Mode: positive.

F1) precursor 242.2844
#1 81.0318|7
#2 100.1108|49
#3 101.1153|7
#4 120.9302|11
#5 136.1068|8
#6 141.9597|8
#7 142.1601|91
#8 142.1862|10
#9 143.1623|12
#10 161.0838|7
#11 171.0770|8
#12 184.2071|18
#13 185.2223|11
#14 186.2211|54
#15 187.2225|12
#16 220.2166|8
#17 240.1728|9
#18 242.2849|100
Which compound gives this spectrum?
The ion is C16H36N+. This scan alone may not settle the call. RT = 838 s

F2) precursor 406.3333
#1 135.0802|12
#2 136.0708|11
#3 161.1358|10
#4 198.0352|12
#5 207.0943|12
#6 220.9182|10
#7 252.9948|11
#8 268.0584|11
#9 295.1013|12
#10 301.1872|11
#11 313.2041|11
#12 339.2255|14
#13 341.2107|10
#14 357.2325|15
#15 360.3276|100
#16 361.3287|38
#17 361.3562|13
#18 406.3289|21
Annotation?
Ion formula probably C25H44NO3+. Much of the strong signal is not assigned to this ion. RT = 509 s

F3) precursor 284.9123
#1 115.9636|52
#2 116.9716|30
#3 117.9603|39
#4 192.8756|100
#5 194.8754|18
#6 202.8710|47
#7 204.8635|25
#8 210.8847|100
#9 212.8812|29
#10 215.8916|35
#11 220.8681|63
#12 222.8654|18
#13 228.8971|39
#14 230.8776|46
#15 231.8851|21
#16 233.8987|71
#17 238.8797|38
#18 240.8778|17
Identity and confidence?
Reads as inorganic or metal-containing ion. This scan alone may not settle the call. RT = 831 s

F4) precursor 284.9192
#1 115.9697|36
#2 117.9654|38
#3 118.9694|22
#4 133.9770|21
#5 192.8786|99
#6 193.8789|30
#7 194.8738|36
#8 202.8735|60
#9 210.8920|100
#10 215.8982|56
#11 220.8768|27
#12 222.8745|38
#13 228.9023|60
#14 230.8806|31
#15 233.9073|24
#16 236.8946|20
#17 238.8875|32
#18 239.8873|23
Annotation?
Reads as inorganic or metal-containing ion. This scan alone may not settle the call. RT = 796 s

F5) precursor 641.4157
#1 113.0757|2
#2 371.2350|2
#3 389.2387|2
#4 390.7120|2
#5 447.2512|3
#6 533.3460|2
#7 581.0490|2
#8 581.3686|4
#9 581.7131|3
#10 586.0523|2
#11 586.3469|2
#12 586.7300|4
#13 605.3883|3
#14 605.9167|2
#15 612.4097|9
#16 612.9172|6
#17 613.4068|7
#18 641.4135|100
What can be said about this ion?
No confident match or formula. RT = 493 s

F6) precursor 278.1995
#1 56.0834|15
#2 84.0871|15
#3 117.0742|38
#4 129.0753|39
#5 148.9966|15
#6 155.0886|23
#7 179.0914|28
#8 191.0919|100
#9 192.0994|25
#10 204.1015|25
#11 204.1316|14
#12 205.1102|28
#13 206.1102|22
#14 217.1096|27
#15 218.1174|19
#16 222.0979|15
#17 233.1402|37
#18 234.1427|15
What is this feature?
Losses from the precursor: C2H7N to 233.1402. RT = 760 s

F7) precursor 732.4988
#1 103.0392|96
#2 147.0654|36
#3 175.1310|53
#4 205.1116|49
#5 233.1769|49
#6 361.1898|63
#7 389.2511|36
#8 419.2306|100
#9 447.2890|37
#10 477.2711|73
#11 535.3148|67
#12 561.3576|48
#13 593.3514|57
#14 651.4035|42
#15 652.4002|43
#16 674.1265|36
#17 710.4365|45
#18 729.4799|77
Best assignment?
By mass alone: 103.0392 C4H7O3+. RT = 510 s

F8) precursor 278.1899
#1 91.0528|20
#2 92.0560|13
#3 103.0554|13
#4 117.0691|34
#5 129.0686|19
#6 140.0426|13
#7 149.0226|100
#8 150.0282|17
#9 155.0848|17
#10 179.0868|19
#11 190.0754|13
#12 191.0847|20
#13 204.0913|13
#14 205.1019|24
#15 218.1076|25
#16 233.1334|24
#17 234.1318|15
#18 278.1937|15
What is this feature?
The ion is C20H24N+. Much of the strong signal is not assigned to this ion. RT = 467 s

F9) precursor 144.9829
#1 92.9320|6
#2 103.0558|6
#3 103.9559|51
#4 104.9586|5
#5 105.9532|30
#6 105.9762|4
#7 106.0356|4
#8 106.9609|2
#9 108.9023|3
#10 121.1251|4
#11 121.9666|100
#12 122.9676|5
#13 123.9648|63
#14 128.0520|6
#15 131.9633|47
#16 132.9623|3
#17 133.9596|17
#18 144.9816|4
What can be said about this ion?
Reads as inorganic or metal-containing ion. RT = 840 s

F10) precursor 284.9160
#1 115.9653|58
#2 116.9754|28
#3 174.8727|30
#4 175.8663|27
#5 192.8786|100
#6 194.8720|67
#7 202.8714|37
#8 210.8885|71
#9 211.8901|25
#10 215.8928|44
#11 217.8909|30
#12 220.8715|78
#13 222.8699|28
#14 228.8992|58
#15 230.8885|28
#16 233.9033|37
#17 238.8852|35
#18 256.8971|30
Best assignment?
Reads as inorganic or metal-containing ion. This scan alone may not settle the call. RT = 827 s

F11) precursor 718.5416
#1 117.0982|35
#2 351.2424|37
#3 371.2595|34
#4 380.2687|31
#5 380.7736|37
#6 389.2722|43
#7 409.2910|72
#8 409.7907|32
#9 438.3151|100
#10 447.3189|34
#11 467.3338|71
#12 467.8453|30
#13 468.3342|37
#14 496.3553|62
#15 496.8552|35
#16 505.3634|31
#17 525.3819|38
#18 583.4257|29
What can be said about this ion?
Ion formula probably C39H77NO8P+. This scan alone may not settle the call. RT = 689 s

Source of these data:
Source: Mus musculus
MS platform: maXis
Sample metadata: method: C18 reverse phase, positive ESI LC-MS/MS; material: feces; treatment: pHMO in drinking water; time: day after treatment: d18; treatment stage: Post-treatment
Keywords: Metabolomics
